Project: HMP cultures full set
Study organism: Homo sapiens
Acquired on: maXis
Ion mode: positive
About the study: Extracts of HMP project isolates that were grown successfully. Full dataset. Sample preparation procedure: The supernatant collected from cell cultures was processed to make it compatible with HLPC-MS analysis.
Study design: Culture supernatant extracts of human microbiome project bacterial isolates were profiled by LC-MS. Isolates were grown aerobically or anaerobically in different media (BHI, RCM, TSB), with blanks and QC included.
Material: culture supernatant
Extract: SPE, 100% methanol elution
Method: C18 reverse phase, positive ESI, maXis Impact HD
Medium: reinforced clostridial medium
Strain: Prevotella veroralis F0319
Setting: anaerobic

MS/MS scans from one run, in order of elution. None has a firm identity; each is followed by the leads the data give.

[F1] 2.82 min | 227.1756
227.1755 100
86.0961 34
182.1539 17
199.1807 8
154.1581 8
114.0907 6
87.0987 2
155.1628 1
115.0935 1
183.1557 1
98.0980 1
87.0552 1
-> [M+H]+ of C12H22N2O2; a weak lead is Cyclo(L-leucyl-leucyl), CC(C)CC1NC(=O)C(CC(C)C)NC1=O or something close to it. (p = 0.51).
Chance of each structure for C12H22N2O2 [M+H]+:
Cyclo(L-leucyl-leucyl), CC(C)CC1NC(=O)C(CC(C)C)NC1=O: 51%
Cyclo-(Leu-Ile), CCC(C)C1N=C(O)C(CC(C)C)N=C1O: 4%
not listed: 45%
Peak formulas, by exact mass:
86.0961 C5H12N+
114.0907 C6H12NO+
154.1581 C10H20N+ (C2H3NO2 lost)
182.1539 C11H20NO+ (CH3NO lost)
199.1807 C11H23N2O+ (CO lost)
227.1755 C12H23N2O2+ (precursor)

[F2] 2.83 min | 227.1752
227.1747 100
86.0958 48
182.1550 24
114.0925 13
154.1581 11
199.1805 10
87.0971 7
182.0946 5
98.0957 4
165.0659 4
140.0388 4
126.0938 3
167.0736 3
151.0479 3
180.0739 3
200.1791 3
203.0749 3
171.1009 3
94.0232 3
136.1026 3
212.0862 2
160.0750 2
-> Likely formula C12H22N2O2 ([M+H]+, ion C12H23N2O2+). A better scan would help confirm this. (p = 0.91).
Chance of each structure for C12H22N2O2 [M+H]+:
Cyclo(L-leucyl-leucyl), CC(C)CC1NC(=O)C(CC(C)C)NC1=O: 30%
Cyclo-(Leu-Ile), CCC(C)C1N=C(O)C(CC(C)C)N=C1O: 9%
cyclo(L-isoleucyl-isoleucyl), CCC(C)C1NC(=O)C(C(C)CC)NC1=O: 5%
not listed: 56%
Peak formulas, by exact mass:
86.0958 C5H12N+
98.0957 C6H12N+
154.1581 C10H20N+ (C2H3NO2 lost)
199.1805 C11H23N2O+ (CO lost)
227.1747 C12H23N2O2+ (precursor)

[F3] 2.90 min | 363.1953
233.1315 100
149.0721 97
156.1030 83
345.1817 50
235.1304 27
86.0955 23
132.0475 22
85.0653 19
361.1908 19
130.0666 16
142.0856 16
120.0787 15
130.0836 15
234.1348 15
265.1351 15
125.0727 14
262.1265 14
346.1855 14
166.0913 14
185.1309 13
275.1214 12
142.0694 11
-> Ion formula probably C16H31N2O5S+.

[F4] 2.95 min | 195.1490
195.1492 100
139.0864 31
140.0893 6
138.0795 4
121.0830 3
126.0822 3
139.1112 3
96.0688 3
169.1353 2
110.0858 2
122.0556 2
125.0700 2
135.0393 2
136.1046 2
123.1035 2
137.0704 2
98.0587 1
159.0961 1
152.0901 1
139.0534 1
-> Ion formula probably C11H19N2O+. A better scan would help confirm this. (p = 0.81).
Peak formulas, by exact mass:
98.0587 C5H8NO+ (C6H11N lost)
125.0700 C6H9N2O+ (C5H10 lost)
137.0704 C7H9N2O+ (C4H10 lost)
138.0795 C7H10N2O+•
139.0864 C7H11N2O+ (C4H8 lost)
139.1112 C9H15O+ (C2H4N2 lost)
195.1492 C11H19N2O+ (precursor)

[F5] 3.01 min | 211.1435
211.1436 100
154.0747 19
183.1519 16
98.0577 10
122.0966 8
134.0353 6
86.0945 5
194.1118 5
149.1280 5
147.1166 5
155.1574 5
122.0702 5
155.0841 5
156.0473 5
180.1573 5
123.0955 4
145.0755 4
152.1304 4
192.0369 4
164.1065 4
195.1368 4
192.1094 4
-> Ion formula probably C11H19N2O2+.

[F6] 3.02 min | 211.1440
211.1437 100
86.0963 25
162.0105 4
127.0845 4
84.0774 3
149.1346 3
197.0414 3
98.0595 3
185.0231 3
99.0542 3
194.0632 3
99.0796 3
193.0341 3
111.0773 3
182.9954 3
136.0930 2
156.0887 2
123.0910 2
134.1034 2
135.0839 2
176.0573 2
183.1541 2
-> Likely formula C11H18N2O2 ([M+H]+, ion C11H19N2O2+). (p = 0.84).
Peak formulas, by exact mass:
86.0963 C5H12N+
98.0595 C5H8NO+
99.0542 C4H7N2O+
99.0796 C6H11O+
123.0910 C7H11N2+ (C4H8O2 lost)
211.1437 C11H19N2O2+ (precursor)

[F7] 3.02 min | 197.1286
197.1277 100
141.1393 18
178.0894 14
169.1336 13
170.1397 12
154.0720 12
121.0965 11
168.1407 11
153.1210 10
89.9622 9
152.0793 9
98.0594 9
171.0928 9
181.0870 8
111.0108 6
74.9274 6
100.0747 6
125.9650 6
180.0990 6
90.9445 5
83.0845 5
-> Likely formula C10H16N2O2 ([M+H]+, ion C10H17N2O2+).

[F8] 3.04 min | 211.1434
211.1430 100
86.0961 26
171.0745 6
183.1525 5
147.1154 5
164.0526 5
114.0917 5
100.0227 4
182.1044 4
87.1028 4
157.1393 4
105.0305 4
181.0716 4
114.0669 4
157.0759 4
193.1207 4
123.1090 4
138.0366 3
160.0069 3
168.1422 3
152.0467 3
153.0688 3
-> Likely formula C11H18N2O2 ([M+H]+, ion C11H19N2O2+).

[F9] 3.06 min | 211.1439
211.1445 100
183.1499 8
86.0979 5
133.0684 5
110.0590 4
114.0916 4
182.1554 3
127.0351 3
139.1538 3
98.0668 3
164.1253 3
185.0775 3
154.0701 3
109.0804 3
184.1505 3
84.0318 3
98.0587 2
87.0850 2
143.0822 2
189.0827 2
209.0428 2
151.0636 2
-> Composition C11H19N2O2+; not identified further.

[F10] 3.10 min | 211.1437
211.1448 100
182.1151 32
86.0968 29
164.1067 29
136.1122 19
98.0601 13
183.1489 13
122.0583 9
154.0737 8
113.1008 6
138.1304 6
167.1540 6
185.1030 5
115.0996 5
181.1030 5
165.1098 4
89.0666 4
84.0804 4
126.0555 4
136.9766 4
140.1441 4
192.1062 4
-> Likely formula C11H18N2O2 ([M+H]+, ion C11H19N2O2+). (p = 0.85).
Chance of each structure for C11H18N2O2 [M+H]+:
Cyclo(proline-leucine), CC(C)CC1NC(=O)C2CCCN2C1=O: 27%
not listed: 73%
Peak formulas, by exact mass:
84.0804 C5H10N+
86.0968 C5H12N+
98.0601 C5H8NO+
126.0555 C6H8NO2+ (C5H11N lost)
136.1122 C9H14N+ (C2H5NO2 lost)
140.1441 C9H18N+ (C2HNO2 lost)
154.0737 C7H10N2O2+•
164.1067 C10H14NO+ (CH5NO lost)
167.1540 C10H19N2+ (CO2 lost)
183.1489 C10H19N2O+ (CO lost)
211.1448 C11H19N2O2+ (precursor)

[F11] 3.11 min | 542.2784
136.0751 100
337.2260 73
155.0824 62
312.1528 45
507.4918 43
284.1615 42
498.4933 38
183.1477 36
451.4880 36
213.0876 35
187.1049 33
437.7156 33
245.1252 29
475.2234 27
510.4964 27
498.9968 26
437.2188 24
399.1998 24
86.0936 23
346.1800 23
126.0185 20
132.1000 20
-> Fragments with one fitting formula: 126.0185 C5H4NO3+.

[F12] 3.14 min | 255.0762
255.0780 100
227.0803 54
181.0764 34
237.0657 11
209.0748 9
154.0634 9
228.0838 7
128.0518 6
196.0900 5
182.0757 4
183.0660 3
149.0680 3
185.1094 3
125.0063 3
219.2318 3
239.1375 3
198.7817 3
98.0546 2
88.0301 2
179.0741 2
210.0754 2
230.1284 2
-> Precursor loses H2O to 237.0657, CO to 227.0803, C2H2O3 to 181.0764. Candidate ion formulas, none certain: C14H11N2O3+ (score 0.92, explains 40%). If right, neutral C14H10N2O3, [M+H]+. If C14H11N2O3+: fragments: 237.0657 C14H9N2O2+, 227.0803 C13H11N2O2+, 181.0764 C12H9N2+.

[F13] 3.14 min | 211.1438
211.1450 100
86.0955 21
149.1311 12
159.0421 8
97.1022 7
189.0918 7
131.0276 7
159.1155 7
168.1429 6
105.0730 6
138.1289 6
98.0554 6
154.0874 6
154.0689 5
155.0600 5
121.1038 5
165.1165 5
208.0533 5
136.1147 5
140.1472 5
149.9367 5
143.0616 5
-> Likely formula C11H18N2O2 ([M+H]+, ion C11H19N2O2+).

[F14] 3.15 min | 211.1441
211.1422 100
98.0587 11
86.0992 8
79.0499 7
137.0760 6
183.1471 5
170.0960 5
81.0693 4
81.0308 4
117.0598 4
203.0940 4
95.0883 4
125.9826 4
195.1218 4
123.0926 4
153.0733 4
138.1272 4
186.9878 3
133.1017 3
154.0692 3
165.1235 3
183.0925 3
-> Likely formula C11H18N2O2 ([M+H]+, ion C11H19N2O2+).

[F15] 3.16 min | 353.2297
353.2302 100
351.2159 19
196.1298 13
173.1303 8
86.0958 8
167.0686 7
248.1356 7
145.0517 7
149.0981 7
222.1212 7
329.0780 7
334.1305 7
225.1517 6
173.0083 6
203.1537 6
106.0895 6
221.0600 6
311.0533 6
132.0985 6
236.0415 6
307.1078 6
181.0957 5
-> Fragments with one fitting formula: 86.0958 C5H12N+.

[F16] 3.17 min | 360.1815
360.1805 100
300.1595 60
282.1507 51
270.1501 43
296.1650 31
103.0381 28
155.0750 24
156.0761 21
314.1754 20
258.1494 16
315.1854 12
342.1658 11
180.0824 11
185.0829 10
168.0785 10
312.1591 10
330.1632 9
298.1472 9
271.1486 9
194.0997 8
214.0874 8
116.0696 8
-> Likely formula C20H25NO5 ([M+H]+, ion C20H26NO5+). (p = 0.78).
Peak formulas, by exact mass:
103.0381 C4H7O3+
116.0696 C5H10NO2+
168.0785 C9H12O3+•
185.0829 C12H11NO+•
258.1494 C16H20NO2+
270.1501 C17H20NO2+ (C3H6O3 lost)
296.1650 C19H22NO2+ (CH2O2 + H2O lost)
300.1595 C18H22NO3+ (C2H4O2 lost)
312.1591 C19H22NO3+ (CH4O2 lost)
314.1754 C19H24NO3+ (CH2O2 lost)
360.1805 C20H26NO5+ (precursor)

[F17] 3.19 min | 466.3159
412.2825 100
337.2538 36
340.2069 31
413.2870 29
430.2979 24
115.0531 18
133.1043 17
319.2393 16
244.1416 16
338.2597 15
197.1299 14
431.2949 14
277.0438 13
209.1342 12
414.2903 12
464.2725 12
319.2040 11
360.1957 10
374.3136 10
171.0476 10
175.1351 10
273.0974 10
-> Composition C26H44NO6+; not identified further.

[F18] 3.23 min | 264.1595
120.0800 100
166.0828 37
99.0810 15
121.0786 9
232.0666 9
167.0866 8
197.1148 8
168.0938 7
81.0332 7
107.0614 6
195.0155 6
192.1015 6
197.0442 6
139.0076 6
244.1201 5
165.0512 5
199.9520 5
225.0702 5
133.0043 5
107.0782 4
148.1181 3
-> Likely formula C15H21NO3 ([M+H]+, ion C15H22NO3+). Likely class: Carboxylic acids and derivatives. A better scan would help confirm this. (p = 0.91).
Chance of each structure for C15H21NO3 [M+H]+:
Phe-C6:0, CCCCCC(=O)NC(Cc1ccccc1)C(=O)O: 19%
2-(4-methylpentanoylamino)-3-phenylpropanoic acid, CC(C)CCC(=O)NC(Cc1ccccc1)C(=O)O: 12%
not listed: 69%
Peak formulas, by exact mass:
81.0332 C5H5O+
99.0810 C6H11O+
120.0800 C8H10N+
192.1015 C11H14NO2+ (C4H8O lost)

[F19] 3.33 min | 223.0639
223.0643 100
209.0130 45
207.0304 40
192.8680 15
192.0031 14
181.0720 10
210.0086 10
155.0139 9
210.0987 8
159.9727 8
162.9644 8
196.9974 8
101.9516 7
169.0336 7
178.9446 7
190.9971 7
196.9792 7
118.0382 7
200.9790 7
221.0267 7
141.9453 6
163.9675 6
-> Reads as siloxane background ion. A better scan would help confirm this. (p = 0.93)

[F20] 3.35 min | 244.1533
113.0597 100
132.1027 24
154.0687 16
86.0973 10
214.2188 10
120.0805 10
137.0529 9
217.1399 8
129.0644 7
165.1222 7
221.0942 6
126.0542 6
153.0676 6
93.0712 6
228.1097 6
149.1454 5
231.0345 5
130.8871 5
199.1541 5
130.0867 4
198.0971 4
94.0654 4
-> Ion formula probably C12H22NO4+. Likely class: Carboxylic acids and derivatives. (p = 0.84).
Peak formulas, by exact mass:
86.0973 C5H12N+
113.0597 C6H9O2+
120.0805 C8H10N+
126.0542 C6H8NO2+
130.0867 C6H12NO2+
132.1027 C6H14NO2+

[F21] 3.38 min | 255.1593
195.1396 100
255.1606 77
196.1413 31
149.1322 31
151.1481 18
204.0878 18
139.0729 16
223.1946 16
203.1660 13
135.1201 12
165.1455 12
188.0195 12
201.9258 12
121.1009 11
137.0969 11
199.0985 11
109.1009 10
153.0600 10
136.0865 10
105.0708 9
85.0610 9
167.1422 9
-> Precursor loses C6H10O4 to 109.1009. Fragments with one fitting formula: 151.1481 C11H19+, 149.1322 C11H17+, 137.0969 C9H13O+, 121.1009 C9H13+, 109.1009 C8H13+, 105.0708 C8H9+.

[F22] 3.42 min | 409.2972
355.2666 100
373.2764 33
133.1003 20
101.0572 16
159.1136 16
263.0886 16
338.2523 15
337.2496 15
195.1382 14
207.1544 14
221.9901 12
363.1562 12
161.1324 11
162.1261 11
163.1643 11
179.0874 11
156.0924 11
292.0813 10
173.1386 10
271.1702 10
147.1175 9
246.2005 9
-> Ion formula probably C24H41O5+.
